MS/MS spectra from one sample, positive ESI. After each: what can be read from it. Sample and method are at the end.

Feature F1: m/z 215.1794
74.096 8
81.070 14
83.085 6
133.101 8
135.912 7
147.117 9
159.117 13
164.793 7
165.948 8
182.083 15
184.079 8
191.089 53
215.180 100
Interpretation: Best ion formula, uncertain: C16H23+. The call may need more than this one scan. Eluted at 247 s.

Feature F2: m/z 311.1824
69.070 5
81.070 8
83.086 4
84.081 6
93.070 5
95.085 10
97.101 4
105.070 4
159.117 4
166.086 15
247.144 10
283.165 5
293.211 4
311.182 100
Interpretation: Low-mass fragments fit 159.117 C12H15+, 105.070 C8H9+, 97.101 C7H13+, 95.085 C7H11+, 93.070 C7H9+, 84.081 C5H10N+, 83.086 C6H11+, 81.070 C6H9+, 69.070 C5H9+. Often a marker: 84.081 (lysine or pipecolate immonium); isomers are possible. Eluted at 203 s.

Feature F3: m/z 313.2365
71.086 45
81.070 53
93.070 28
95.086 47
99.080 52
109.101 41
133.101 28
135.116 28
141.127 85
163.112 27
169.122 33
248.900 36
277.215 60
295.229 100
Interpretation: Ion formula C18H33O4+; adduct and structure open. (p = 1.00). Eluted at 287 s.
Peak formulas, by exact mass: 277.215 C18H29O2+ loss of 2 H2O; 169.122 C10H17O2+; 163.112 C11H15O+; 141.127 C9H17O+; 135.116 C10H15+; 133.101 C10H13+; 109.101 C8H13+; 99.080 C6H11O+; 95.086 C7H11+; 93.070 C7H9+; 81.070 C6H9+; 71.086 C5H11+

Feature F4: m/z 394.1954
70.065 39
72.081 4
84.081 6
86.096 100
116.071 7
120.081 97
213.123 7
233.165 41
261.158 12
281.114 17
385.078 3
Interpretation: [M+H]+ of C19H27N3O6; a weak lead is Ile-Phe-Asp, CCC(C)C(N)C(=O)NC(Cc1ccccc1)C(=O)NC(CC(=O)O)C(=O)O or something close to it. Likely class: Carboxylic acids and derivatives. (p = 0.52). Eluted at 124 s.
Ranked candidates for C19H27N3O6 [M+H]+: Ile-Phe-Asp, CCC(C)C(N)C(=O)NC(Cc1ccccc1)C(=O)NC(CC(=O)O)C(=O)O, p=52%; Leu-Phe-Asp, CC(C)CC(N)C(=O)NC(Cc1ccccc1)C(=O)NC(CC(=O)O)C(=O)O, p=9%; not listed, p=39%
Peak formulas, by exact mass: 281.114 C13H17N2O5+; 233.165 C14H21N2O+; 213.123 C10H17N2O3+; 120.081 C8H10N+; 116.071 C5H10NO2+; 86.096 C5H12N+; 84.081 C5H10N+; 72.081 C4H10N+; 70.065 C4H8N+

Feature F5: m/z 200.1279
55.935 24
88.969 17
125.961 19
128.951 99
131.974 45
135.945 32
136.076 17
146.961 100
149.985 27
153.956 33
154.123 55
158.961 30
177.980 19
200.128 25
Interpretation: Ion formula C10H18NO3+; adduct and structure open. Much of the strong signal is not assigned to this ion. Eluted at 170 s.

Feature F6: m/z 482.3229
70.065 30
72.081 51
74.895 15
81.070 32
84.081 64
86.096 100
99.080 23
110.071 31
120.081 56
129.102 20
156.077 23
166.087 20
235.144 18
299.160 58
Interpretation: Low-mass fragments fit 166.087 C9H12NO2+, 120.081 C8H10N+, 110.071 C5H8N3+, 99.080 C6H11O+, 86.096 C5H12N+, 84.081 C5H10N+, 81.070 C6H9+, 72.081 C4H10N+, 70.065 C4H8N+. Often a marker: 120.081 (phenylalanine immonium), 110.071 (histidine immonium), 86.096 (leucine or isoleucine immonium); isomers are possible. Formula candidates: C25H44N3O6+ (score 0.22, explains 96%). Eluted at 181 s.

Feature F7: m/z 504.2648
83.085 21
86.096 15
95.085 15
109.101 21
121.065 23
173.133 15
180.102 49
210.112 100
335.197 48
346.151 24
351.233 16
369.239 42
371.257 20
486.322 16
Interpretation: Low-mass fragments fit 173.133 C13H17+, 121.065 C8H9O+, 109.101 C8H13+, 95.085 C7H11+, 86.096 C5H12N+, 83.085 C6H11+. Often a marker: 86.096 (leucine or isoleucine immonium); isomers are possible. Eluted at 230 s.

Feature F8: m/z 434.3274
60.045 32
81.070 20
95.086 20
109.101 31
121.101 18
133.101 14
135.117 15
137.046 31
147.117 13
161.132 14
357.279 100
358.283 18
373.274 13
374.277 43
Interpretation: Best ion formula, uncertain: C26H44NO4+. This ion alone may not settle the call. (p = 0.58). Eluted at 324 s.
Peak formulas, by exact mass: 373.274 C24H37O3+ loss of C2H7NO; 357.279 C24H37O2+ loss of C2H7NO2; 161.132 C12H17+; 147.117 C11H15+; 135.117 C10H15+; 133.101 C10H13+; 121.101 C9H13+; 109.101 C8H13+; 95.086 C7H11+; 81.070 C6H9+; 60.045 C2H6NO+

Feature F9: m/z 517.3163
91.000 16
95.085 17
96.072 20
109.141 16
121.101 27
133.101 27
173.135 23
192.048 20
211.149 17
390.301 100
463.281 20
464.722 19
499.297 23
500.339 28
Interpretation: Low-mass fragments fit 133.101 C10H13+, 121.101 C9H13+, 95.085 C7H11+. Eluted at 280 s.

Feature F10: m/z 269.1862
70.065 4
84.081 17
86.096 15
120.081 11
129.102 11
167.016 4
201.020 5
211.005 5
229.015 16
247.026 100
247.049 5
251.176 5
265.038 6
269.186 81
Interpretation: Low-mass fragments fit 129.102 C6H13N2O+, 120.081 C8H10N+, 86.096 C5H12N+, 84.081 C5H10N+. Often a marker: 84.081 (lysine or pipecolate immonium); isomers are possible. Eluted at 158 s.

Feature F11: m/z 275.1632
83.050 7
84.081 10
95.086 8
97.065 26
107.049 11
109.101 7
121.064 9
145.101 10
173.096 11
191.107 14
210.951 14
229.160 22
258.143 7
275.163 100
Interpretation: Low-mass fragments fit 145.101 C11H13+, 109.101 C8H13+, 107.049 C7H7O+, 97.065 C6H9O+, 95.086 C7H11+, 84.081 C5H10N+. Often a marker: 84.081 (lysine or pipecolate immonium); isomers are possible. Eluted at 201 s.

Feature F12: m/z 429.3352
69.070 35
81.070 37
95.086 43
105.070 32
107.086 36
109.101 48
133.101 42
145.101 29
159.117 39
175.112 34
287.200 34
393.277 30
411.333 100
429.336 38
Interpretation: Ion formula C28H45O3+; adduct and structure open. (p = 1.00). Eluted at 323 s.
Peak formulas, by exact mass: 429.336 C28H45O3+ (precursor); 287.200 C19H27O2+; 175.112 C12H15O+; 159.117 C12H15+; 145.101 C11H13+; 133.101 C10H13+; 109.101 C8H13+; 107.086 C8H11+; 105.070 C8H9+; 95.086 C7H11+; 81.070 C6H9+; 69.070 C5H9+

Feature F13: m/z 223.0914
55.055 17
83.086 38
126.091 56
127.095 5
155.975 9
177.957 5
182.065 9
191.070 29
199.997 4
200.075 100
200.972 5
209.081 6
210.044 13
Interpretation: Low-mass fragments fit 83.086 C6H11+, 55.055 C4H7+. Eluted at 188 s.

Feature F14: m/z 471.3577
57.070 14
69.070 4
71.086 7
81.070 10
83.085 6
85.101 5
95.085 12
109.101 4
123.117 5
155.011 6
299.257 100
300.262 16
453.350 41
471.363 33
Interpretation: Low-mass fragments fit 95.085 C7H11+, 83.085 C6H11+, 81.070 C6H9+, 71.086 C5H11+, 57.070 C4H9+. Formula candidates: C27H52O4P+ (score 0.11, explains 77%). Eluted at 357 s.

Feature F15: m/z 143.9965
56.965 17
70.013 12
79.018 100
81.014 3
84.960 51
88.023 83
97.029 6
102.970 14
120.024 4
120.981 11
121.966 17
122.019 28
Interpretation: Low-mass fragments fit 97.029 C5H5O2+, 79.018 C5H3O+. Eluted at 259 s.

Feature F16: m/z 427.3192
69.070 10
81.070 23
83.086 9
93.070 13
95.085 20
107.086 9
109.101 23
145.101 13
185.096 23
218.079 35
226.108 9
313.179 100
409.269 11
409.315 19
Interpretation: Best ion formula, uncertain: C28H43O3+. This scan alone may not settle the call. (p = 0.67). Eluted at 218 s.
Ranked candidates for C28H42O3 [M+H]+: 5,8-Epidioxyergosta-6,9(11),22-trien-3-ol, CC(C)C(C)C=CC(C)C1CCC2C34C=CC5(CC(O)CCC5(C)C3=CCC12C)OO4, p=25%; C=C(CCC(C)C1CCC2C34C=CC5(CC(O)CCC5(C)C3=CCC12C)OO4)C(C)C, p=3%; not listed, p=72%
Peak formulas, by exact mass: 313.179 C20H25O3+; 185.096 C13H13O+; 145.101 C11H13+; 109.101 C8H13+; 107.086 C8H11+; 95.085 C7H11+; 93.070 C7H9+; 83.086 C6H11+; 81.070 C6H9+; 69.070 C5H9+

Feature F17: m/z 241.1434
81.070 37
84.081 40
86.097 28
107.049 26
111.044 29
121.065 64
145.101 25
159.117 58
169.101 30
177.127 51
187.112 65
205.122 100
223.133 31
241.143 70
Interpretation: Losses from the precursor: H2O to 223.133, 2 H2O to 205.122, 3 H2O to 187.112, CH2O2 + H2O to 177.127. Low-mass fragments fit 121.065 C8H9O+, 111.044 C6H7O2+, 107.049 C7H7O+, 86.097 C5H12N+, 84.081 C5H10N+, 81.070 C6H9+. Often a marker: 86.097 (leucine or isoleucine immonium), 84.081 (lysine or pipecolate immonium); isomers are possible. Eluted at 181 s.

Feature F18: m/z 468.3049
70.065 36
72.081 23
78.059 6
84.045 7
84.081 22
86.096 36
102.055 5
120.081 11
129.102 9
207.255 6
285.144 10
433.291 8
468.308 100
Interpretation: Low-mass fragments fit 129.102 C6H13N2O+, 120.081 C8H10N+, 102.055 C4H8NO2+, 86.096 C5H12N+, 84.081 C5H10N+, 84.045 C4H6NO+, 72.081 C4H10N+, 70.065 C4H8N+. Often a marker: 120.081 (phenylalanine immonium), 86.096 (leucine or isoleucine immonium), 84.081 (lysine or pipecolate immonium); isomers are possible. Eluted at 168 s.

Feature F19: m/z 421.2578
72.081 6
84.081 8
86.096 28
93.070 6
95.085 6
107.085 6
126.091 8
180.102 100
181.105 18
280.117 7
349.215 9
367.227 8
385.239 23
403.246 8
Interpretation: Low-mass fragments fit 126.091 C7H12NO+, 107.085 C8H11+, 95.085 C7H11+, 93.070 C7H9+, 86.096 C5H12N+, 84.081 C5H10N+, 72.081 C4H10N+. Often a marker: 86.096 (leucine or isoleucine immonium); isomers are possible. Eluted at 200 s.

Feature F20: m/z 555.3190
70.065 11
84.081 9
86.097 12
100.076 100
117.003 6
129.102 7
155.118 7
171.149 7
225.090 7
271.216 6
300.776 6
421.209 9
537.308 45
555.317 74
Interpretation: Losses from the precursor: H2O to 537.308. Low-mass fragments fit 155.118 C8H15N2O+, 129.102 C6H13N2O+, 100.076 C5H10NO+, 86.097 C5H12N+, 84.081 C5H10N+, 70.065 C4H8N+. Formula candidates: C33H44N2NaO4+ (score 0.48, explains 79%). Eluted at 148 s.

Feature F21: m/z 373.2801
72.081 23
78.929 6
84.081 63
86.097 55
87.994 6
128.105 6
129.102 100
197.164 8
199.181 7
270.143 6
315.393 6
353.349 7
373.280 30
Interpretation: [M+H]+ of C18H36N4O4; a weak lead is Leu-Lys-Ile, CCC(C)C(NC(=O)C(CCCCN)NC(=O)C(N)CC(C)C)C(=O)O or something close to it. Likely class: Polypeptides. (p = 0.51). Eluted at 120 s.
Peak formulas, by exact mass: 373.280 C18H37N4O4+ (precursor); 199.181 C11H23N2O+; 197.164 C11H21N2O+; 129.102 C6H13N2O+; 86.097 C5H12N+; 84.081 C5H10N+; 72.081 C4H10N+

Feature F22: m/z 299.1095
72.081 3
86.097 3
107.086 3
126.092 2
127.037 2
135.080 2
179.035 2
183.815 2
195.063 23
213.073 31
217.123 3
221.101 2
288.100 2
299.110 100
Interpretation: Tentatively 3R-[3R-(3R-Hydroxybutyryloxy)-butyryloxy)buteric acid, CC(O)CC(=O)OC(C)CC(=O)OC(C)CC(=O)O (C12H20O7, [M+Na]+). (p = 0.67). Eluted at 183 s.
Ranked candidates for C12H20O7 [M+Na]+: 3R-[3R-(3R-Hydroxybutyryloxy)-butyryloxy)buteric acid, CC(O)CC(=O)OC(C)CC(=O)OC(C)CC(=O)O, p=67%; not listed, p=33%
Peak formulas, by exact mass: 299.110 C12H20NaO7+ (precursor); 213.073 C8H14NaO5+ loss of C4H6O2; 195.063 C8H12NaO4+; 179.035 C9H7O4+; 135.080 C9H11O+; 127.037 C4H8NaO3+; 107.086 C8H11+

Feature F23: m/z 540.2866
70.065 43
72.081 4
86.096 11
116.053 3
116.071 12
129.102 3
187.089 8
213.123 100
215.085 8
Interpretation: Low-mass fragments fit 116.071 C5H10NO2+, 86.096 C5H12N+, 70.065 C4H8N+. Often a marker: 70.065 (proline immonium); isomers are possible. Eluted at 169 s.

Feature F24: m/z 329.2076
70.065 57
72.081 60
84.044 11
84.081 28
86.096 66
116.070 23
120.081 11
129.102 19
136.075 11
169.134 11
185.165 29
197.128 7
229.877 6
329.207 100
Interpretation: Best ion formula, uncertain: C16H29N2O5+. Likely class: Carboxylic acids and derivatives. (p = 0.64). Eluted at 144 s.
Peak formulas, by exact mass: 329.207 C16H29N2O5+ (precursor); 197.128 C10H17N2O2+; 185.165 C10H21N2O+; 169.134 C9H17N2O+; 136.075 C8H10NO+; 129.102 C6H13N2O+; 120.081 C8H10N+; 116.070 C5H10NO2+; 86.096 C5H12N+; 84.081 C5H10N+; 84.044 C4H6NO+; 72.081 C4H10N+; 70.065 C4H8N+

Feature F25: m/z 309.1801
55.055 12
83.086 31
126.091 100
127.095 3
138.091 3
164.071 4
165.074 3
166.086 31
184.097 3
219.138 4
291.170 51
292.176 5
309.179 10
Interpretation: Best ion formula, uncertain: C16H25N2O4+. The call may need more than this one scan. (p = 0.55). Eluted at 186 s.
Peak formulas, by exact mass: 309.179 C16H25N2O4+ (precursor); 291.170 C16H23N2O3+ loss of H2O; 166.086 C9H12NO2+; 126.091 C7H12NO+; 83.086 C6H11+; 55.055 C4H7+

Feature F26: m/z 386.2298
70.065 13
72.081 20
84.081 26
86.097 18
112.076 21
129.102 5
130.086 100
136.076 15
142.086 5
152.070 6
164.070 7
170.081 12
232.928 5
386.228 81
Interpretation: Low-mass fragments fit 170.081 C8H12NO3+, 152.070 C8H10NO2+, 136.076 C8H10NO+, 130.086 C6H12NO2+, 129.102 C6H13N2O+, 112.076 C6H10NO+, 86.097 C5H12N+, 84.081 C5H10N+, 72.081 C4H10N+, 70.065 C4H8N+. Often a marker: 136.076 (tyrosine immonium), 86.097 (leucine or isoleucine immonium), 84.081 (lysine or pipecolate immonium); isomers are possible. Eluted at 130 s.

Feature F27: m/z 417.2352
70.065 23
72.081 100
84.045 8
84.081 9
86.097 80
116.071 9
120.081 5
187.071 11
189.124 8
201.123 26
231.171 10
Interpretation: C18H33N4O7+; most likely C18H32N4O7 as [M+H]+. No structure assigned. This scan alone may not settle the call. (p = 0.88). Eluted at 134 s.
Peak formulas, by exact mass: 231.171 C11H23N2O3+; 201.123 C9H17N2O3+; 189.124 C8H17N2O3+; 187.071 C7H11N2O4+; 120.081 C8H10N+; 116.071 C5H10NO2+; 86.097 C5H12N+; 84.081 C5H10N+; 84.045 C4H6NO+; 72.081 C4H10N+; 70.065 C4H8N+

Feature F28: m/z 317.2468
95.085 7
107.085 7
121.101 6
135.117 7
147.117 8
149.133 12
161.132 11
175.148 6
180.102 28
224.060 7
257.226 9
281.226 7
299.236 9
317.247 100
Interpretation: Ion formula C21H33O2+; adduct and structure open. (p = 0.99). Eluted at 307 s.
Peak formulas, by exact mass: 317.247 C21H33O2+ (precursor); 299.236 C21H31O+ loss of H2O; 281.226 C21H29+ loss of 2 H2O; 257.226 C19H29+ loss of C2H4O2; 175.148 C13H19+; 161.132 C12H17+; 149.133 C11H17+; 147.117 C11H15+; 135.117 C10H15+; 121.101 C9H13+; 107.085 C8H11+; 95.085 C7H11+

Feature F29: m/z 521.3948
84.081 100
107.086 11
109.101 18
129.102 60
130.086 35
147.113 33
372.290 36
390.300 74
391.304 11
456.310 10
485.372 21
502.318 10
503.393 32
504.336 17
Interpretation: Likely Lys-CDCA, CC(CCC(=O)NC(CCCCN)C(=O)O)C1CCC2C3C(O)CC4CC(O)CCC4(C)C3CCC12C or a close isomer (C30H52N2O5, [M+H]+). (p = 0.73). Eluted at 237 s.
Peak formulas, by exact mass: 485.372 C30H49N2O3+ loss of 2 H2O; 390.300 C24H40NO3+; 372.290 C24H38NO2+; 147.113 C6H15N2O2+; 130.086 C6H12NO2+; 129.102 C6H13N2O+; 109.101 C8H13+; 107.086 C8H11+; 84.081 C5H10N+

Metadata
Source: Rattus norvegicus
MS platform: maXis
Preparation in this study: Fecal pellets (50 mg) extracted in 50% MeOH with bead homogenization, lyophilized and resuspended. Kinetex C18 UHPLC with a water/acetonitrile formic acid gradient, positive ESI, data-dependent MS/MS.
Material: feces
Method: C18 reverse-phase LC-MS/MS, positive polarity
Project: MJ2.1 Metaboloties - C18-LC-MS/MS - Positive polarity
